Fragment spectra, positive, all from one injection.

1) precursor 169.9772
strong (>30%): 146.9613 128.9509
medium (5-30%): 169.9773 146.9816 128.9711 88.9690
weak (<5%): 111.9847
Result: Reads as inorganic or metal-containing ion. Eluted at 3.9 min.

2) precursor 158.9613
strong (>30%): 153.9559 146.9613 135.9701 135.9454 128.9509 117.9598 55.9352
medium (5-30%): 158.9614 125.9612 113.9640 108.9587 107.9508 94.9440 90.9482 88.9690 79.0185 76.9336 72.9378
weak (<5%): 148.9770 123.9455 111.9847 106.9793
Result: Reads as inorganic or metal-containing ion. Eluted at 3.9 min.

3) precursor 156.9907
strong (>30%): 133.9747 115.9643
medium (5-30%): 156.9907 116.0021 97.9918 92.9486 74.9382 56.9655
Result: Reads as inorganic or metal-containing ion. Eluted at 4.0 min.

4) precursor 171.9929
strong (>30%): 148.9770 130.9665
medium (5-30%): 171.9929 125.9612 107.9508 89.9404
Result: Reads as inorganic or metal-containing ion. Eluted at 4.0 min.

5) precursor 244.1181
strong (>30%): 212.0916 [C10H14NO4+ (CH4O lost)]
medium (5-30%): 244.1177 [C11H18NO5+ (precursor)] 184.0971 [C9H14NO3+ (C2H4O2 lost)] 130.0862 [C6H12NO2+] 115.0393 [C5H7O3+] 70.0658 [C4H8N+]
weak (<5%): 152.0707 [C8H10NO2+ (C3H8O3 lost)] 144.1017 [C7H14NO2+]
Result: Ion C11H18NO5+, likely [M+H]+ of C11H17NO5; structure open. Class: Carboxylic acids and derivatives. This scan alone may not settle the call. Eluted at 4.0 min.
Ranked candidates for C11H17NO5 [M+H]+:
- 0.24 methyl 1-(4-methoxy-4-oxobutanoyl)pyrrolidine-2-carboxylate, COC(=O)CCC(=O)N1CCCC1C(=O)OC
- 0.76 other

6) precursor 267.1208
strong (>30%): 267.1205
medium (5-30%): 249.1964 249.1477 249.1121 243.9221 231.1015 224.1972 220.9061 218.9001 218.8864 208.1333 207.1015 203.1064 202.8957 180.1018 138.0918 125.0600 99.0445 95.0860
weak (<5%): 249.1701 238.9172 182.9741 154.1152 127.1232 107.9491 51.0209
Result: Tentative composition C12H20NaO5+. This scan alone may not settle the call. Eluted at 4.1 min.

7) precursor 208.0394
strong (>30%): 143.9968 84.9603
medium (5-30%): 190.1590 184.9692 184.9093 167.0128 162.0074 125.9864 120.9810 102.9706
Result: Reads as calcium adduct ion (CaC7H10N3O2+). Eluted at 4.1 min.

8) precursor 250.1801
strong (>30%): 250.1801 [C15H24NO2+ (precursor)] 232.1695 [C15H22NO+ (H2O lost)]
medium (5-30%): 226.9544 204.1747 [C14H22N+ (CH2O2 lost)] 163.1117 [C11H15O+ (C4H9NO lost)] 88.0399 [C3H6NO2+]
weak (<5%): 233.1726 208.9438 203.9384
Result: Ion C15H24NO2+, likely [M+H]+ of C15H23NO2; structure open. Eluted at 4.1 min.

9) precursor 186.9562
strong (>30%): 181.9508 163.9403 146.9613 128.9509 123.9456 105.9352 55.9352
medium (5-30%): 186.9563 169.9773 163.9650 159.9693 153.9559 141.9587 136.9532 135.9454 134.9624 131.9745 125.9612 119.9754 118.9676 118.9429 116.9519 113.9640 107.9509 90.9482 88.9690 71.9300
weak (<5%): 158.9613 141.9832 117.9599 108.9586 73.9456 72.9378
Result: Reads as inorganic or metal-containing ion. Eluted at 4.1 min.

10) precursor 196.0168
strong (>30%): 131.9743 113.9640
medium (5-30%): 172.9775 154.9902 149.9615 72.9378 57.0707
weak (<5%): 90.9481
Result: Reads as inorganic or metal-containing ion. Eluted at 4.1 min.

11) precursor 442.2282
strong (>30%): 245.1383 [C12H21O5+] 227.1277 [C12H19O4+]
medium (5-30%): 218.1761 [C11H24NO3+] 189.1121 [C9H17O4+] 125.0962 [C8H13O+]
weak (<5%): 263.1486 [C12H23O6+] 218.1628 97.1016 [C7H13+]
Result: Tentatively the lipid MGMG 9:1;O2 (C18H32O11, [M+NH4]+). Eluted at 4.1 min.

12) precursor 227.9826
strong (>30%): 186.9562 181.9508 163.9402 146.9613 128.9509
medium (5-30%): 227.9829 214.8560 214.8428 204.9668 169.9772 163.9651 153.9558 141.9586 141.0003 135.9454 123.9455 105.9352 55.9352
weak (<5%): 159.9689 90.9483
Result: Reads as inorganic or metal-containing ion. Eluted at 4.1 min.

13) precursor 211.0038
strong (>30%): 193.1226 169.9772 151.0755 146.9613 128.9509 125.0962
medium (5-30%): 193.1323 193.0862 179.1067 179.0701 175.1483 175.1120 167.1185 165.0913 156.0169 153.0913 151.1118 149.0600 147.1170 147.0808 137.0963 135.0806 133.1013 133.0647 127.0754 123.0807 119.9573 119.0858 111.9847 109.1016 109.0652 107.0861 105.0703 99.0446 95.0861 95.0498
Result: Reads as iron adduct ion (FeC6H9N3O2+). Eluted at 4.2 min.

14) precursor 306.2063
strong (>30%): 306.2058 [C18H28NO3+ (precursor)] 288.1954 [C18H26NO2+ (H2O lost)]
medium (5-30%): 288.1588 228.8987 220.9570 220.9463 220.9349 220.9170 210.8052 160.0604 137.0600 [C8H9O2+] 134.8279
weak (<5%): 262.1803 [C16H24NO2+ (C2H4O lost)] 86.0780 82.1041
Result: Ion C18H28NO3+, likely [M+H]+ of C18H27NO3; structure open. Eluted at 4.2 min.

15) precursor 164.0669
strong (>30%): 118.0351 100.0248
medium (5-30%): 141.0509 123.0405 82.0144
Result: Reads as magnesium adduct ion (MgC6H10N3O+). Eluted at 4.2 min.

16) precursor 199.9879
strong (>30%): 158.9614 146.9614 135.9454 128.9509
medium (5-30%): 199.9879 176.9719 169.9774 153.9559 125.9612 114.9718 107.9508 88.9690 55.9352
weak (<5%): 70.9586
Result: Reads as inorganic or metal-containing ion. Eluted at 4.2 min.

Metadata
Source given for the study: environmental samples
Preparation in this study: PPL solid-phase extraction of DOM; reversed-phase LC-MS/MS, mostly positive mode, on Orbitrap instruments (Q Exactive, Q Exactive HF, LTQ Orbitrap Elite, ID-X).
Method: laboratory 8
Material: algae extract
Extract: PPL solid-phase extraction
Dataset: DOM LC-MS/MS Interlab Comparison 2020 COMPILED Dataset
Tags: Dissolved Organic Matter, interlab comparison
